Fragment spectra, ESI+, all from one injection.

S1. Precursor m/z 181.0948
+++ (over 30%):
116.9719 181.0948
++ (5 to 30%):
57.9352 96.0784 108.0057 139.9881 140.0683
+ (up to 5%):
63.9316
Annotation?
Best ion formula, uncertain: C7H14N2NaO2+. Much of the strong signal is not assigned to this ion. Observed at 8.1 min.

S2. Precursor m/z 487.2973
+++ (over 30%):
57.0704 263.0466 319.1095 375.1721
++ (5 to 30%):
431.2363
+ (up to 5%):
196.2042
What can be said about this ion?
Tentatively CC(C)(C)c1cc2c(c(C(C)(C)C)c1)OP(=O)(O)Oc1c(cc(C(C)(C)C)cc1C(C)(C)C)C2 (C29H43O4P, [M+H]+). Likely class: Organic phosphoric acids and derivatives. Confidence 0.53. Observed at 7.3 min.
Possible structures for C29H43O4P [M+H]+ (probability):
- CC(C)(C)c1cc2c(c(C(C)(C)C)c1)OP(=O)(O)Oc1c(cc(C(C)(C)C)cc1C(C)(C)C)C2, p=0.53
- CC(C)(C)c1ccc2c(C(C)(C)C)c1Cc1c(C(C)(C)C)ccc(c1C(C)(C)C)OP(=O)(O)O2, p=0.04
- COP1(=O)Oc2c(cc(C(C)(C)C)cc2C(C)(C)C)-c2cc(C(C)(C)C)cc(C(C)(C)C)c2O1, p=0.04
- CC(C)(C)c1cc2c(c(C(C)(C)C)c1)Cc1c(cc(C(C)(C)C)cc1C(C)(C)C)OP(=O)(O)O2, p=0.04
- other, p=0.35
Assigned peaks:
- 57.0704 C4H9+
- 263.0466 C13H12O4P+
- 319.1095 C17H20O4P+
- 375.1721 C21H28O4P+

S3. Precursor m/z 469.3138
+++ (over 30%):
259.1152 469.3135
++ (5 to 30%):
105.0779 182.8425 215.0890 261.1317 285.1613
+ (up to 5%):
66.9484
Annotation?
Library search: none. Candidate ion formulas, none certain: C24H46NaO7+ 0.18. Observed at 5.7 min.

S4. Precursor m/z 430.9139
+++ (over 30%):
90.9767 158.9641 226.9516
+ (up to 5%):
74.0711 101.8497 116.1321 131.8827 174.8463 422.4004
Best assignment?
Reads as salt cluster ion (C6H6O12Na7+). Confidence 0.84. Observed at 8.0 min.

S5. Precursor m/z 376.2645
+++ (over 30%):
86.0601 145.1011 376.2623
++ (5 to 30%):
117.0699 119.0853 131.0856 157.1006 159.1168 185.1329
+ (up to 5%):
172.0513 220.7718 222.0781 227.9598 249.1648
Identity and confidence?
Best ion formula, uncertain: C26H34NO+. Confidence 0.58. Observed at 7.3 min.
Assigned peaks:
- 86.0601 C4H8NO+
- 117.0699 C9H9+
- 119.0853 C9H11+
- 131.0856 C10H11+
- 145.1011 C11H13+
- 157.1006 C12H13+
- 159.1168 C12H15+
- 185.1329 C14H17+
- 376.2623 C26H34NO+ (precursor)

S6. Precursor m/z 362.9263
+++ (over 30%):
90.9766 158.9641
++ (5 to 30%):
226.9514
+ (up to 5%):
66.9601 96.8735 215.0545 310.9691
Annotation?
Reads as salt cluster ion (C5H5O10Na6+). Confidence 0.94. Observed at 8.7 min.

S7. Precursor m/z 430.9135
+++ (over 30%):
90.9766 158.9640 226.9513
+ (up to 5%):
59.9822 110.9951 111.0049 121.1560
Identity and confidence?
Reads as salt cluster ion (C6H6O12Na7+). Confidence 0.84. Observed at 8.7 min.

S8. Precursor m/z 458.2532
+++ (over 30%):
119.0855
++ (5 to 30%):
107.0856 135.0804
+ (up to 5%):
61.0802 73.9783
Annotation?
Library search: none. Candidate ion formulas, none certain: C26H36NO6+ 0.68. If C26H36NO6+: fragments: 135.0804 C9H11O+, 119.0855 C9H11+, 107.0856 C8H11+. Observed at 5.6 min.

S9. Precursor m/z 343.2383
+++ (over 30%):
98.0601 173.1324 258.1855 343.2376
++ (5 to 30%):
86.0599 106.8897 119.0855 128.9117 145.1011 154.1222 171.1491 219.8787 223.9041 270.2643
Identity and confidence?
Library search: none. Candidate ion formulas, none certain: C21H31N2O2+ 0.84. If right, neutral C21H30N2O2, [M+H]+. If C21H31N2O2+: fragments: 258.1855 C17H24NO+, 173.1324 C13H17+, 171.1491 C9H19N2O+, 154.1222 C9H16NO+, 145.1011 C11H13+, 119.0855 C9H11+, 98.0601 C5H8NO+, 86.0599 C4H8NO+. Observed at 4.9 min.

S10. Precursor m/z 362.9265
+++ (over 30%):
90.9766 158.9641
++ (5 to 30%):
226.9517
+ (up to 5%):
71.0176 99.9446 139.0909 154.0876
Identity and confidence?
Reads as salt cluster ion (C5H5O10Na6+). Confidence 0.94. Observed at 8.4 min.

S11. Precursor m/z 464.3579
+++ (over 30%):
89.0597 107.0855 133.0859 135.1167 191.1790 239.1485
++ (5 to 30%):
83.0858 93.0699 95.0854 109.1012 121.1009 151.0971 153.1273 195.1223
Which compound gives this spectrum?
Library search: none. Candidate ion formulas, none certain: C24H50NO7+ 0.76. If right, neutral C24H46O7, [M+NH4]+. If C24H50NO7+: main product ions: 239.1485 C10H23O6+, 195.1223 C8H19O5+, 191.1790 C14H23+, 153.1273 C10H17O+, 151.0971 C6H15O4+, 135.1167 C10H15+, 121.1009 C9H13+, 109.1012 C8H13+, 107.0855 C8H11+, 95.0854 C7H11+, 93.0699 C7H9+, 83.0858 C6H11+. Observed at 5.6 min.

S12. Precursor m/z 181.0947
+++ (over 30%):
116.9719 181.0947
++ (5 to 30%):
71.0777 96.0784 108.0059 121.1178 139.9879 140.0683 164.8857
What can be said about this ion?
Best ion formula, uncertain: C7H14N2NaO2+. Observed at 8.5 min.

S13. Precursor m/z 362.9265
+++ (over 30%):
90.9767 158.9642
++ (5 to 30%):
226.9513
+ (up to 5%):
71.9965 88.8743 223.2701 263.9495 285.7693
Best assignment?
Reads as salt cluster ion (C5H5O10Na6+). Confidence 0.94. Observed at 8.0 min.

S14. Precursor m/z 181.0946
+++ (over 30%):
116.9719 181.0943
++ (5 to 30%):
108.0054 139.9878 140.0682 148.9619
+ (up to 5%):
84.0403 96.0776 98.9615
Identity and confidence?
Best ion formula, uncertain: C7H14N2NaO2+. Much of the strong signal is not assigned to this ion. Observed at 7.7 min.

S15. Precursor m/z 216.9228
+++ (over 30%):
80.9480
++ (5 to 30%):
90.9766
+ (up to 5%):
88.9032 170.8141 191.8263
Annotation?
Reads as inorganic or metal-containing ion. Confidence 0.65. Observed at 8.5 min.

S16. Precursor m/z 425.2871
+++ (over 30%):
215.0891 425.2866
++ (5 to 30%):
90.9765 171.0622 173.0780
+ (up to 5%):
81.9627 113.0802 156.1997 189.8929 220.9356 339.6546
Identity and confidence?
Best ion formula, uncertain: C22H42NaO6+. Confidence 0.63. Observed at 5.6 min.
Assigned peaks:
- 171.0622 C6H12NaO4+
- 173.0780 C6H14NaO4+
- 215.0891 C8H16NaO5+
- 425.2866 C22H42NaO6+ (precursor)

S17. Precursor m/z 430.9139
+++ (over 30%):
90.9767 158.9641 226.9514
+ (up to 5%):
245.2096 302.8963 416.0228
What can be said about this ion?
Reads as salt cluster ion (C6H6O12Na7+). Confidence 0.84. Observed at 8.4 min.

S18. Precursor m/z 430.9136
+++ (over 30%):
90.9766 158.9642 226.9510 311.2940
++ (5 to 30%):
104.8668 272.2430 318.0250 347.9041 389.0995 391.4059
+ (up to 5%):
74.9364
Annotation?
Reads as salt cluster ion (C6H6O12Na7+). Confidence 0.84. Observed at 7.6 min.

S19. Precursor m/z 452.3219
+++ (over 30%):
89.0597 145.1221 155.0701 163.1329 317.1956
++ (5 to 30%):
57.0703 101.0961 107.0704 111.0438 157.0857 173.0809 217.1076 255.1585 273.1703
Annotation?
Likely Bis[2-(2-butoxyethoxy)ethyl] hexandioate, CCCCOCCOCCOC(=O)CCCCC(=O)OCCOCCOCCCC (C22H42O8, [M+NH4]+). Confidence 0.71. Observed at 6.4 min.
Possible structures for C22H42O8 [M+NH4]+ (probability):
- Bis[2-(2-butoxyethoxy)ethyl] hexandioate, CCCCOCCOCCOC(=O)CCCCC(=O)OCCOCCOCCCC, p=0.71
- bis[2-(2-butoxyethoxy)ethyl] 2-propylpropanedioate, CCCCOCCOCCOC(=O)C(CCC)C(=O)OCCOCCOCCCC, p=0.03
- other, p=0.26
Assigned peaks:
- 57.0703 C4H9+
- 89.0597 C4H9O2+
- 101.0961 C6H13O+
- 107.0704 C4H11O3+
- 111.0438 C6H7O2+
- 145.1221 C8H17O2+
- 155.0701 C8H11O3+
- 157.0857 C8H13O3+
- 163.1329 C8H19O3+
- 173.0809 C8H13O4+
- 217.1076 C10H17O5+

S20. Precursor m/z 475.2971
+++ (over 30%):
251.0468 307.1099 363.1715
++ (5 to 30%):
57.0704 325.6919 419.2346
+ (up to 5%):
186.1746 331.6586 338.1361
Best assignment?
Tentatively bis(2,4-ditert-butylphenyl) hydrogen phosphate, CC(C)(C)c1ccc(OP(=O)(O)Oc2ccc(C(C)(C)C)cc2C(C)(C)C)c(C(C)(C)C)c1 (C28H43O4P, [M+H]+). Confidence 0.58. Observed at 7.5 min.
Possible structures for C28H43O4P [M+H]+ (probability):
- bis(2,4-ditert-butylphenyl) hydrogen phosphate, CC(C)(C)c1ccc(OP(=O)(O)Oc2ccc(C(C)(C)C)cc2C(C)(C)C)c(C(C)(C)C)c1, p=0.58
- other, p=0.42
Assigned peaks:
- 57.0704 C4H9+
- 251.0468 C12H12O4P+
- 307.1099 C16H20O4P+
- 363.1715 C20H28O4P+
- 419.2346 C24H36O4P+ loss of C4H8

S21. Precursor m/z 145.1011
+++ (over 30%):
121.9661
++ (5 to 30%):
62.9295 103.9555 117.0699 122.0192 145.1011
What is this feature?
The ion is C11H13+. A better scan would help confirm this. Much of the strong signal is not assigned to this ion. Observed at 7.4 min.

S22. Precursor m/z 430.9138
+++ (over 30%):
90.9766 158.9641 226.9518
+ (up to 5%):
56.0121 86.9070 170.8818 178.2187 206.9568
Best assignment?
Reads as salt cluster ion (C6H6O12Na7+). Confidence 0.84. Observed at 7.2 min.

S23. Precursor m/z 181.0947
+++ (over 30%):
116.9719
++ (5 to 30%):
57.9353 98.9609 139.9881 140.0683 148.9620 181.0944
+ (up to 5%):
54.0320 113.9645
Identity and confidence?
Best ion formula, uncertain: C7H14N2NaO2+. Much of the strong signal is not assigned to this ion. Observed at 7.4 min.

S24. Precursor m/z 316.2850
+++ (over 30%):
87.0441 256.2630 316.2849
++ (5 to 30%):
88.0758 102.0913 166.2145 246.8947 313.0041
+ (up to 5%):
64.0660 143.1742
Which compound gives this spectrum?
[M+H]+ of C18H37NO3; a weak lead is 2-[dodecyl(2-hydroxyethyl)amino]ethyl acetate, CCCCCCCCCCCCN(CCO)CCOC(C)=O or something close to it. Confidence 0.51. Observed at 5.4 min.
Possible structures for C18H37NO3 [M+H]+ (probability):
- 2-[dodecyl(2-hydroxyethyl)amino]ethyl acetate, CCCCCCCCCCCCN(CCO)CCOC(C)=O, p=0.35
- other, p=0.65
Assigned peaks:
- 87.0441 C4H7O2+
- 88.0758 C4H10NO+
- 102.0913 C5H12NO+
- 256.2630 C16H34NO+ loss of C2H4O2
- 316.2849 C18H38NO3+ (precursor)

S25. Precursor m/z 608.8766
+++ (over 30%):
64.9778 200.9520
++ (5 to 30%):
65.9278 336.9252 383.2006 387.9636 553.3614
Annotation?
Reads as inorganic or metal-containing ion. Confidence 0.80. Observed at 8.2 min.

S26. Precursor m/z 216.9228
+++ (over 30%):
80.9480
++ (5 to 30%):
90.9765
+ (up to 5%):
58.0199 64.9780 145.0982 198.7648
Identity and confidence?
Reads as inorganic or metal-containing ion. Confidence 0.65. Observed at 8.1 min.

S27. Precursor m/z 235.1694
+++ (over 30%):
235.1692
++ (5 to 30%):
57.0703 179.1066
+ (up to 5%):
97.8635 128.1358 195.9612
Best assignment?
C15H23O2+; most likely C15H22O2 as [M+H]+. No structure assigned. Confidence 0.84. Observed at 6.3 min.
Possible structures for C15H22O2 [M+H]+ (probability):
- 3,5-Ditert-butyl-4-hydroxybenzaldehyde, CC(C)(C)c1cc(C=O)cc(C(C)(C)C)c1O, p=0.39
- 3,5-Di-tert-butylsalicylaldehyde, CC(C)(C)c1cc(C=O)c(O)c(C(C)(C)C)c1, p=0.09
- other, p=0.52
Assigned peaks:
- 57.0703 C4H9+
- 179.1066 C11H15O2+ loss of C4H8
- 235.1692 C15H23O2+ (precursor)

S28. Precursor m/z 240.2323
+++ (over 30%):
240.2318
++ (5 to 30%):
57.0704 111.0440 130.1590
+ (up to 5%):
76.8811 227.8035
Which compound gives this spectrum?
C15H30NO+; most likely C15H29NO as [M+H]+. No structure assigned. Confidence 0.89. Observed at 4.9 min.
Possible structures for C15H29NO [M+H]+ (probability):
- 2-[ethyl(2-ethylbutyl)amino]cycloheptan-1-one, CCC(CC)CN(CC)C1CCCCCC1=O, p=0.10
- N,N-dibutyl-2-cyclopentylacetamide, CCCCN(CCCC)C(=O)CC1CCCC1, p=0.06
- 2-cyclopentyl-N-(3-methyl-2-propan-2-ylbutyl)acetamide, CC(C)C(CNC(=O)CC1CCCC1)C(C)C, p=0.04
- N,N-di(butan-2-yl)-2-cyclopentylacetamide, CCC(C)N(C(=O)CC1CCCC1)C(C)CC, p=0.03
- other, p=0.77
Assigned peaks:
- 57.0704 C4H9+
- 130.1590 C8H20N+
- 240.2318 C15H30NO+ (precursor)

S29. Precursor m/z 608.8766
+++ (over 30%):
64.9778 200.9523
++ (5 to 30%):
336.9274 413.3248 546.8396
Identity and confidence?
Reads as inorganic or metal-containing ion. Confidence 0.80. Observed at 8.6 min.

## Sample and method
Source given for the study: environmental samples
Instrument: Q Exactive
Preparation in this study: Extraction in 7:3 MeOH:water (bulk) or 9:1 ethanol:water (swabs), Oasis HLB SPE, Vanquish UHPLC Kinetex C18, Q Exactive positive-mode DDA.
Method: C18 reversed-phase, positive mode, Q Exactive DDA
Material: soil
Project: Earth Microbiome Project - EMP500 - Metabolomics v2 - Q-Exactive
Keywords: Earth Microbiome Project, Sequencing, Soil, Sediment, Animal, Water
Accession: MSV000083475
